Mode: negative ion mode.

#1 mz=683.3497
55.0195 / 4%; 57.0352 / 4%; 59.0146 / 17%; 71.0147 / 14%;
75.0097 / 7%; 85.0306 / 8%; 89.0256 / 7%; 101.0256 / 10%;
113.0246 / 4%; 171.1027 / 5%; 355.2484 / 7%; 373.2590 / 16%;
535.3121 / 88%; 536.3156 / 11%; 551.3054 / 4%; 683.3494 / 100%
Best ion formula, uncertain: C31H55O16-. Collision energy 27.5.
Assigned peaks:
m/z 55.0195 C3H3O-
m/z 57.0352 C3H5O-
m/z 59.0146 C2H3O2-
m/z 71.0147 C3H3O2-
m/z 75.0097 C2H3O3-
m/z 85.0306 C4H5O2-
m/z 113.0246 C5H5O3-
m/z 171.1027 C9H15O3-
m/z 535.3121 C26H47O11-
m/z 683.3494 C31H55O16- precursor

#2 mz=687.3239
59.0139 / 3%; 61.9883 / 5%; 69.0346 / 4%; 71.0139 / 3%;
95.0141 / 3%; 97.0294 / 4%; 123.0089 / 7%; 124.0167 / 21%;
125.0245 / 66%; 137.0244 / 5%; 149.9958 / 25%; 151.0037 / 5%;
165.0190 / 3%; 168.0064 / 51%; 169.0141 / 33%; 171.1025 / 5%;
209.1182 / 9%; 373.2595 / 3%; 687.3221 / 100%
Best ion formula, uncertain: C33H51O15-. This spectrum alone may not be enough to confirm it. Collision energy 27.5.
Assigned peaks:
m/z 59.0139 C2H3O2-
m/z 69.0346 C4H5O-
m/z 71.0139 C3H3O2-
m/z 95.0141 C5H3O2-
m/z 97.0294 C5H5O2-
m/z 124.0167 C6H4O3-•
m/z 125.0245 C6H5O3-
m/z 137.0244 C7H5O3-
m/z 165.0190 C8H5O4-
m/z 168.0064 C7H4O5-•
m/z 169.0141 C7H5O5-
m/z 171.1025 C9H15O3-
m/z 209.1182 C12H17O3-
m/z 373.2595 C20H37O6-
m/z 687.3221 C33H51O15- precursor

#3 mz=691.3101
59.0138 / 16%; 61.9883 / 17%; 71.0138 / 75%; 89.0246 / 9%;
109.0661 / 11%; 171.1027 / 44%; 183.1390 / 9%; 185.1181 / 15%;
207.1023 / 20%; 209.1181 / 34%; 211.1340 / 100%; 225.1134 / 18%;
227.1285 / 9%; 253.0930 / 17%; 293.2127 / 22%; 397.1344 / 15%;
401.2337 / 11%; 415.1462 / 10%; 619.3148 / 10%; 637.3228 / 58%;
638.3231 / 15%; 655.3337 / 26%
Mass differences fit HCl to 655.3337. Small ions: 171.1027 C9H15O3-, 109.0661 C7H9O-, 89.0246 C3H5O3-, 71.0138 C3H3O2-, 59.0138 C2H3O2-. No confident formula. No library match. Collision energy 27.5.

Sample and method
Organism listed for the study: Biancaea decapetala
Acquired on: Q Exactive
Dataset: Reference metabolome of Biancaea decapetala, several tissues, redundant spectra removed
